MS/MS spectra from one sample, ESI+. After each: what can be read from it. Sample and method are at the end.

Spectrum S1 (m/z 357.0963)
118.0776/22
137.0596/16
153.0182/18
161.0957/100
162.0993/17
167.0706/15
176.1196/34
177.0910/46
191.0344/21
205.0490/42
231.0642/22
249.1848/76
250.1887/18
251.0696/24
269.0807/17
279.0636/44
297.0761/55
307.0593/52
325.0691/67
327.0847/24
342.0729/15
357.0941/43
Ion C19H17O7+, likely [M+H]+ of C19H16O7; structure open. Confidence 0.86. RT 461 s.
Peak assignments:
m/z 357.0941 precursor
m/z 342.0729 C18H14O7+•
m/z 327.0847 C18H15O6+ (loss of CH2O)
m/z 325.0691 C18H13O6+ (loss of CH4O)
m/z 307.0593 C18H11O5+ (loss of CH6O2)
m/z 297.0761 C17H13O5+ (loss of C2H4O2)
m/z 279.0636 C17H11O4+ (loss of C2H6O3)
m/z 269.0807 C16H13O4+ (loss of C3H4O3)
m/z 251.0696 C16H11O3+
m/z 231.0642 C13H11O4+
m/z 205.0490 C11H9O4+
m/z 191.0344 C10H7O4+
m/z 177.0910 C11H13O2+
m/z 167.0706 C9H11O3+
m/z 161.0957 C11H13O+
m/z 153.0182 C7H5O4+
m/z 137.0596 C8H9O2+
m/z 118.0776 C9H10+•

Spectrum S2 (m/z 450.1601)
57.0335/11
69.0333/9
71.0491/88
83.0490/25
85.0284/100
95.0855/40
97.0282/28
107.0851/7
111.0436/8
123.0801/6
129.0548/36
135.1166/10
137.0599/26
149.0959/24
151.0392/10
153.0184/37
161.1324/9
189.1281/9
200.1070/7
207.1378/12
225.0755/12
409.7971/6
Ion formula probably C18H28NO12+. Confidence 0.83. RT 465 s.
Peak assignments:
m/z 225.0755 C11H13O5+
m/z 207.1378 C13H19O2+
m/z 200.1070 C13H14NO+
m/z 189.1281 C13H17O+
m/z 161.1324 C12H17+
m/z 153.0184 C7H5O4+
m/z 151.0392 C8H7O3+
m/z 149.0959 C10H13O+
m/z 137.0599 C8H9O2+
m/z 135.1166 C10H15+
m/z 129.0548 C6H9O3+
m/z 123.0801 C8H11O+
m/z 111.0436 C6H7O2+
m/z 107.0851 C8H11+
m/z 97.0282 C5H5O2+
m/z 95.0855 C7H11+
m/z 85.0284 C4H5O2+
m/z 83.0490 C5H7O+
m/z 71.0491 C4H7O+
m/z 69.0333 C4H5O+
m/z 57.0335 C3H5O+

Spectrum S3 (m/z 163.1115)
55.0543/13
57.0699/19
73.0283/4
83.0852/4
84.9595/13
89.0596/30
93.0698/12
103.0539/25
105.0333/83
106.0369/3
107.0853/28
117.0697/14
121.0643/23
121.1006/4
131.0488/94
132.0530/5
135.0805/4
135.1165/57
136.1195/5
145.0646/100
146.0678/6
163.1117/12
Ion formula C11H15O+; adduct and structure open. Confidence 0.99. RT 465 s.
Peak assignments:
m/z 163.1117 precursor
m/z 135.1165 C10H15+ (loss of CO)
m/z 121.0643 C8H9O+ (loss of C3H6)
m/z 117.0697 C9H9+ (loss of C2H6O)
m/z 107.0853 C8H11+ (loss of C3H4O)
m/z 105.0333 C7H5O+ (loss of C4H10)
m/z 103.0539 C8H7+ (loss of C3H8O)
m/z 93.0698 C7H9+ (loss of C4H6O)
m/z 57.0699 C4H9+
m/z 55.0543 C4H7+

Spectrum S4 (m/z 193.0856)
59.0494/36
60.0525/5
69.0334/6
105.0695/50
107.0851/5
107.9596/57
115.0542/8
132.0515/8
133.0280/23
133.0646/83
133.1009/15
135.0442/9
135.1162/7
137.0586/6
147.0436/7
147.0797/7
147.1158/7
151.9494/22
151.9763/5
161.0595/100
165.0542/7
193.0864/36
Ion formula probably C11H13O3+. This ion alone may not settle the call. Confidence 0.78. RT 466 s.
Peak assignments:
m/z 193.0864 precursor
m/z 165.0542 C9H9O3+ (loss of C2H4)
m/z 161.0595 C10H9O2+ (loss of CH4O)
m/z 147.0797 C10H11O+ (loss of CH2O2)
m/z 147.0436 C9H7O2+ (loss of C2H6O)
m/z 137.0586 C8H9O2+ (loss of C3H4O)
m/z 135.0442 C8H7O2+ (loss of C3H6O)
m/z 133.0646 C9H9O+ (loss of C2H4O2)
m/z 133.0280 C8H5O2+ (loss of C3H8O)
m/z 115.0542 C9H7+ (loss of C2H6O3)
m/z 107.0851 C8H11+ (loss of C3H2O3)
m/z 105.0695 C8H9+ (loss of C3H4O3)
m/z 69.0334 C4H5O+
m/z 59.0494 C3H7O+

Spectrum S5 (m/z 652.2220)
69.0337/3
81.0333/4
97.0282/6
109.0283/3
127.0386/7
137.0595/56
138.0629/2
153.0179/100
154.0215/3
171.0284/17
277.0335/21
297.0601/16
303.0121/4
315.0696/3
Ion formula probably C30H38NO15+. Confidence 0.51. RT 466 s.
Peak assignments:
m/z 297.0601 C13H13O8+
m/z 277.0335 C13H9O7+
m/z 171.0284 C7H7O5+
m/z 153.0179 C7H5O4+
m/z 137.0595 C8H9O2+
m/z 127.0386 C6H7O3+
m/z 97.0282 C5H5O2+

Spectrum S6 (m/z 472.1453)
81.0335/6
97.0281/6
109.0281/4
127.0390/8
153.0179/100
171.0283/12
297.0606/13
Ion C20H26NO12+, likely [M+NH4]+ of C20H22O12; structure open. Likely class: Organooxygen compounds. Confidence 0.99. RT 467 s.
Peak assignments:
m/z 297.0606 C13H13O8+
m/z 171.0283 C7H7O5+
m/z 153.0179 C7H5O4+
m/z 127.0390 C6H7O3+
m/z 97.0281 C5H5O2+
m/z 81.0335 C5H5O+
Structure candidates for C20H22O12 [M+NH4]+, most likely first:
COc1cc(OC2OC(COC(=O)c3cc(O)c(O)c(O)c3)C(O)C(O)C2O)ccc1O 19%
other 81%

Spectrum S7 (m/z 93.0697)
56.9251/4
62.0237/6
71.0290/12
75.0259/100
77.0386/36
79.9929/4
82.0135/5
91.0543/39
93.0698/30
Ion formula C7H9+; adduct and structure open. Much of the strong signal is not assigned to this ion. RT 477 s.

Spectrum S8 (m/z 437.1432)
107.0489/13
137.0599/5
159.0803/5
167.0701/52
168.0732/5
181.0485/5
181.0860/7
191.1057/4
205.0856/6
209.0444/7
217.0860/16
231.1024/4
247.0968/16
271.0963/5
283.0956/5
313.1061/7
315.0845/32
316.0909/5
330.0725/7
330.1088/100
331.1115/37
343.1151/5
Ion formula probably C21H25O10+. Confidence 0.77. RT 477 s.
Peak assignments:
m/z 343.1151 C19H19O6+ (loss of C2H6O4)
m/z 330.1088 C18H18O6+•
m/z 315.0845 C17H15O6+
m/z 313.1061 C18H17O5+
m/z 283.0956 C17H15O4+
m/z 271.0963 C16H15O4+
m/z 247.0968 C14H15O4+
m/z 231.1024 C14H15O3+
m/z 217.0860 C13H13O3+
m/z 209.0444 C10H9O5+
m/z 205.0856 C12H13O3+
m/z 191.1057 C12H15O2+
m/z 181.0860 C10H13O3+
m/z 181.0485 C9H9O4+
m/z 167.0701 C9H11O3+
m/z 159.0803 C11H11O+
m/z 137.0599 C8H9O2+
m/z 107.0489 C7H7O+

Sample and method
Listed for the study as a whole: Bacteria, Fungi
Mass spectrometer: Q Exactive Plus
Preparation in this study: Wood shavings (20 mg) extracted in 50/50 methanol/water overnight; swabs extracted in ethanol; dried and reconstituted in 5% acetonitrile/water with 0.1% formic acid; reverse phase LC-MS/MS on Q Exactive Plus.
Run details: extract: 50% methanol soak; method: reverse phase LC-MS/MS, Q Exactive Plus; material: wood shavings extract
Title: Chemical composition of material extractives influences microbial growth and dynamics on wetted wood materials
Tags: metabolomics, built environment, wood
